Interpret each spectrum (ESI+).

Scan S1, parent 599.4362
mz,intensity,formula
59.050,100,C3H7O+
101.060,24,C5H9O2+
117.091,22,C6H13O2+
89.060,13,C4H9O2+
90.977,12,
57.034,11,C3H5O+
115.075,5,C6H11O2+
493.208,5,
362.780,4,
133.086,4,
418.268,4,
57.071,3,
220.935,3,
491.313,3,
542.239,3,
358.822,3,
139.016,3,
337.079,3,
551.994,3,
109.101,3,
540.259,3,
71.086,3,
354.824,2,
247.968,2,
Interpretation: [M+H]+ of C30H62O11; a weak lead is CC(O)COC(C)COC(C)COC(C)COC(C)COCC(C)OCC(C)OCC(C)OCC(C)OCC(C)O or something close to it. Observed at 2542 s.
Chance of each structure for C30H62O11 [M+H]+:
  30% PPG (10), CC(O)COC(C)COC(C)COC(C)COC(C)COC(C)COC(C)COC(C)COC(C)COC(C)CO
  13% CC(O)COC(C)COC(C)COC(C)COC(C)COCC(C)OCC(C)OCC(C)OCC(C)OCC(C)O
  57% not listed

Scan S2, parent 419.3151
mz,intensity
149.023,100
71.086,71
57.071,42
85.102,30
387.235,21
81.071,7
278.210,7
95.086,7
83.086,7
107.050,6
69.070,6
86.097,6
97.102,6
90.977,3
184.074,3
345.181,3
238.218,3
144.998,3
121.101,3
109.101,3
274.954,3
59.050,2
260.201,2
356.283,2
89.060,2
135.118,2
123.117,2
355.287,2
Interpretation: Low-mass fragments fit 149.023 C8H5O3+, 107.050 C7H7O+, 97.102 C7H13+, 95.086 C7H11+, 86.097 C5H12N+, 85.102 C6H13+, 83.086 C6H11+, 81.071 C6H9+, 71.086 C5H11+, 69.070 C5H9+. Possible markers: 149.023 (phthalate). Observed at 2544 s.

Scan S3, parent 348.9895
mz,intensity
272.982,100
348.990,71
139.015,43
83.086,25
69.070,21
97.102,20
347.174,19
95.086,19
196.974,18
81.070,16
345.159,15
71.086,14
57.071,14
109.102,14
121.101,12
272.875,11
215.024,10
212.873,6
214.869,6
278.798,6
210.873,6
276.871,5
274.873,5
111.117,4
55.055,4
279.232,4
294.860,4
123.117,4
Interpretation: Likely formula C9H18Cl3O4P ([M+Na]+, ion C9H18Cl3NaO4P+). Observed at 2545 s.

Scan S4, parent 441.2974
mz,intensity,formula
441.298,100,precursor
59.050,32,C3H7O+
90.977,16,
139.015,14,
315.157,11,C17H24NaO4+
117.091,9,C6H13O2+
81.070,8,C6H9+
258.912,8,
98.985,8,
89.060,6,
101.060,5,C5H9O2+
218.880,5,
71.086,4,C5H11+
57.034,4,C3H5O+
115.076,4,C6H11O2+
260.910,3,
133.086,3,
87.045,3,C4H7O2+
171.006,3,
57.071,3,C4H9+
69.070,3,C5H9+
175.133,2,C9H19O3+
95.086,2,C7H11+
218.902,1,
220.879,1,
240.901,1,
200.871,1,
79.055,1,
Interpretation: [M+Na]+ of C26H42O4; a weak lead is Diisononyl phthalate, CC(C)CCCCCCOC(=O)c1ccccc1C(=O)OCCCCCCC(C)C or something close to it. Observed at 2546 s.
Chance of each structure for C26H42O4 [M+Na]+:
  55% Diisononyl phthalate, CC(C)CCCCCCOC(=O)c1ccccc1C(=O)OCCCCCCC(C)C
  8% Dinonyl phthalate, CCCCCCCCCOC(=O)c1ccccc1C(=O)OCCCCCCCCC
  7% Bis(3,5,5-trimethylhexyl) phthalate, CC(CCOC(=O)c1ccccc1C(=O)OCCC(C)CC(C)(C)C)CC(C)(C)C
  30% not listed

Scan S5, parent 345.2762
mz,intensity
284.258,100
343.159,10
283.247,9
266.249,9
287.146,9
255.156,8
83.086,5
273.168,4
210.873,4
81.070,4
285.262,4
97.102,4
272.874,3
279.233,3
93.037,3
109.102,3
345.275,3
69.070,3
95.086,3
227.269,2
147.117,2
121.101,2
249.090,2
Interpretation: The ion is C21H38NaO2+. This ion alone may not settle the call. Observed at 2548 s.

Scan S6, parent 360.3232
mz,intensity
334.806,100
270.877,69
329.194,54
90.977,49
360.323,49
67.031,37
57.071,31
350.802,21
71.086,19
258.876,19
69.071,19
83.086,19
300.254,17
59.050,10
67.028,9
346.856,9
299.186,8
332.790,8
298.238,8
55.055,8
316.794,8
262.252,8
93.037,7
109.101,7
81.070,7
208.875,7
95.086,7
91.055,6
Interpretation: The ion is C22H43NNaO+. This ion alone may not settle the call. Observed at 2548 s.

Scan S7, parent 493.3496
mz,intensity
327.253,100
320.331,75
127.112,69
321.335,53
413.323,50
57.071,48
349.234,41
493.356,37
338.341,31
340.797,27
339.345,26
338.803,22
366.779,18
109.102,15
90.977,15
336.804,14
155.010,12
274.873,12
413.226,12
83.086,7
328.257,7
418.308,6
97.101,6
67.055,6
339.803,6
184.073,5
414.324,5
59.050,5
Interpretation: The ion is C27H50NaO6+. Observed at 2548 s.

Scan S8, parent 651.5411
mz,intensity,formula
89.060,100,
133.086,39,
71.086,31,C5H11+
57.071,26,C4H9+
85.102,25,C6H13+
59.050,16,C3H7O+
87.044,7,C4H7O2+
85.029,6,C4H5O2+
69.071,6,C5H9+
90.977,5,
317.013,4,
405.916,4,
366.779,4,
216.020,4,
237.252,3,
Interpretation: Likely formula C36H74O9 ([M+H]+, ion C36H75O9+). Observed at 2549 s.
Chance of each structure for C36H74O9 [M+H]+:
  7% CCCCCCCCCCCCCCCCCCOCC(C)OCC(C)OCCOCCOCCOCCOCCOCCO (in silico)
  3% CCCCCCCCCCCCCCCCOCC(C)OCC(C)OCC(C)OCC(C)OCCOCCOCCOCCO (in silico)
  3% CCCCCCCCCCCCCCCCCOCC(C)OCC(C)OCC(C)OCCOCCOCCOCCOCCO (in silico)
  87% not listed

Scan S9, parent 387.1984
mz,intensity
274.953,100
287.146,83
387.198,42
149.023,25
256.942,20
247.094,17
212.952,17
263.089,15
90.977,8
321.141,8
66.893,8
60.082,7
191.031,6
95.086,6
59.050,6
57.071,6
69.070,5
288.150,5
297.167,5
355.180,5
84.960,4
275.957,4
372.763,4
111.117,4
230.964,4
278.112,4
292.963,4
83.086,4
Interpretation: Low-mass fragments fit 95.086 C7H11+, 69.070 C5H9+, 59.050 C3H7O+, 57.071 C4H9+. Observed at 2551 s.

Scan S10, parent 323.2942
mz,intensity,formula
83.086,100,C6H11+
262.214,99,
97.102,96,C7H13+
69.071,94,C5H9+
294.836,90,
95.086,88,C7H11+
81.070,78,C6H9+
273.257,77,
109.101,56,C8H13+
121.101,53,C9H13+
111.117,46,C8H15+
291.268,43,C20H35O+
133.101,41,C10H13+
57.071,40,C4H9+
161.133,37,C12H17+
147.117,36,C11H15+
123.117,34,C9H15+
175.148,32,C13H19+
135.117,32,C10H15+
67.055,30,C5H7+
55.055,29,C4H7+
71.086,27,C5H11+
107.086,25,C8H11+
149.133,24,C11H17+
119.086,23,C9H11+
93.070,20,C7H9+
177.164,19,C13H21+
191.179,19,C14H23+
Interpretation: Tentatively the lipid FA 20:2 methyl ester (C21H38O2, [M+H]+). Observed at 2552 s.

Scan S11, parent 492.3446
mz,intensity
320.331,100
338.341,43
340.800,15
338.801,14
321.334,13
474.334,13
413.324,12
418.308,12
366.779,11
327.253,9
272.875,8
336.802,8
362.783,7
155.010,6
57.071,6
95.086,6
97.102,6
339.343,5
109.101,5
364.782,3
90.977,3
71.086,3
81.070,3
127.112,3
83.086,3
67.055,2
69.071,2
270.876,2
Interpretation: The ion is C25H51NO6P+. Observed at 2554 s.

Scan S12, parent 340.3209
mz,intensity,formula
272.873,100,
69.071,89,C5H9+
95.086,84,C7H11+
81.070,83,C6H9+
302.867,81,
97.102,75,C7H13+
200.000,74,
83.086,71,C6H11+
109.101,71,C8H13+
57.071,67,C4H9+
181.989,67,
59.050,66,C3H7O+
258.877,57,
135.116,55,C10H15+
71.086,54,C5H11+
111.117,47,C8H15+
280.227,46,
91.058,39,
121.102,37,C9H13+
123.117,37,C9H15+
161.133,34,C12H17+
67.055,34,C5H7+
133.101,34,C10H13+
273.258,34,C20H33+
55.055,34,C4H7+
298.872,33,
175.148,32,C13H19+
314.836,28,
Interpretation: Likely formula C21H38O2 ([M+NH4]+, ion C21H42NO2+). Observed at 2555 s.

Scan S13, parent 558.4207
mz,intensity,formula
59.050,100,C3H7O+
117.091,33,C6H13O2+
57.034,9,C3H5O+
373.209,4,
222.936,4,
175.132,3,
495.186,3,
115.076,3,
89.060,3,
497.202,3,
83.086,3,
362.782,3,
99.081,3,
345.176,2,
278.950,2,
121.101,2,
251.963,2,
Interpretation: Tentatively PPG (9), CC(O)COC(C)COC(C)COC(C)COC(C)COC(C)COC(C)COC(C)COC(C)CO (C27H56O10, [M+NH4]+). Observed at 2556 s.
Chance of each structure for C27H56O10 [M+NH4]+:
  57% PPG (9), CC(O)COC(C)COC(C)COC(C)COC(C)COC(C)COC(C)COC(C)COC(C)CO
  43% not listed

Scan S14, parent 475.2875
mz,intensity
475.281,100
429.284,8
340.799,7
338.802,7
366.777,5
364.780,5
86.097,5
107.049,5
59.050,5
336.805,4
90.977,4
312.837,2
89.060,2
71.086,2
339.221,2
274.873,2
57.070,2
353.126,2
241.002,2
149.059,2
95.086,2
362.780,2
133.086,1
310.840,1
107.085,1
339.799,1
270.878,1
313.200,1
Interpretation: Neutral losses: CH2O2 to 429.284. Low-mass fragments fit 133.086 C6H13O3+, 107.085 C8H11+, 107.049 C7H7O+, 95.086 C7H11+, 89.060 C4H9O2+, 86.097 C5H12N+, 71.086 C5H11+, 59.050 C3H7O+, 57.070 C4H9+. Possible markers: 133.086 (polyethylene glycol unit), 89.060 (polyethylene glycol unit), 86.097 (leucine or isoleucine immonium). Observed at 2557 s.

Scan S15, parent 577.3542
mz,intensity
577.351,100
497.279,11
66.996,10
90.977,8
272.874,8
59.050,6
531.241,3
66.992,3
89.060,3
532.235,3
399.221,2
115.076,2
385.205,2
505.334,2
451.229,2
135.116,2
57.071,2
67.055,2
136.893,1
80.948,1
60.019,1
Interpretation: Low-mass fragments fit 115.076 C6H11O2+, 89.060 C4H9O2+. Possible markers: 89.060 (polyethylene glycol unit). Observed at 2557 s.

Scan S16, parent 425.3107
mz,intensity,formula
59.050,100,C3H7O+
117.091,20,C6H13O2+
101.060,17,C5H9O2+
411.259,13,
57.034,8,C3H5O+
365.193,5,
89.060,5,C4H9O2+
57.071,4,C4H9+
71.086,4,
274.906,4,
86.097,3,
266.249,3,
69.071,3,
345.176,3,
83.086,3,
256.895,3,
81.070,3,
115.076,3,
99.081,3,
270.891,2,
144.997,2,
60.053,2,
338.802,2,
281.137,2,
212.905,2,
175.133,2,
109.101,2,
Interpretation: [M+H]+ of C21H44O8; probably PPG (7), CC(O)COC(C)COC(C)COC(C)COC(C)COC(C)COC(C)CO or a near isomer. Observed at 2558 s.
Chance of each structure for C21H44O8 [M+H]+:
  33% PPG (7), CC(O)COC(C)COC(C)COC(C)COC(C)COC(C)COC(C)CO
  6% CC(O)COCC(C)OCC(C)OCC(C)OCC(C)OCC(C)OCC(C)O
  61% not listed

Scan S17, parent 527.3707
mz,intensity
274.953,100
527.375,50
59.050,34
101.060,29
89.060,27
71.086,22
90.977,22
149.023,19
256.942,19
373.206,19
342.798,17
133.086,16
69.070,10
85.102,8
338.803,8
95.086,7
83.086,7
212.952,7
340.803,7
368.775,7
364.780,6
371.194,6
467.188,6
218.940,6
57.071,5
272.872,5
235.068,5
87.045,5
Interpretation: Low-mass fragments fit 149.023 C8H5O3+, 133.086 C6H13O3+, 101.060 C5H9O2+, 95.086 C7H11+, 89.060 C4H9O2+, 85.102 C6H13+, 83.086 C6H11+, 71.086 C5H11+, 69.070 C5H9+, 57.071 C4H9+. Possible markers: 149.023 (phthalate), 133.086 (polyethylene glycol unit), 89.060 (polyethylene glycol unit). Observed at 2559 s.

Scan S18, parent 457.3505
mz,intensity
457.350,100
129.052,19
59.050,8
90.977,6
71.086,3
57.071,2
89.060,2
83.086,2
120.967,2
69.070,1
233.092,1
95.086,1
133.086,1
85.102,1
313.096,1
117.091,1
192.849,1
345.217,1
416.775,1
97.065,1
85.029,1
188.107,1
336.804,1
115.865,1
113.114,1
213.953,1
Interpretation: Low-mass fragments fit 133.086 C6H13O3+, 95.086 C7H11+, 89.060 C4H9O2+, 85.102 C6H13+, 83.086 C6H11+, 71.086 C5H11+, 69.070 C5H9+, 57.071 C4H9+. Observed at 2560 s.

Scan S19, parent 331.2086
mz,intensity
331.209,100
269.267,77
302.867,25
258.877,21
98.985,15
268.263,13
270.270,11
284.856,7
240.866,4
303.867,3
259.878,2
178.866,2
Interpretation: Tentative composition C15H32NaO6+. This ion alone may not settle the call. Much of the strong signal is not assigned to this ion. Observed at 2560 s.

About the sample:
Organism: Vulcanidas insolatus
MS platform: Q Exactive
Preparation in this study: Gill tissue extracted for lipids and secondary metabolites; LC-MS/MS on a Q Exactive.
Material: gill tissue
Study: Bathymodiolus comp
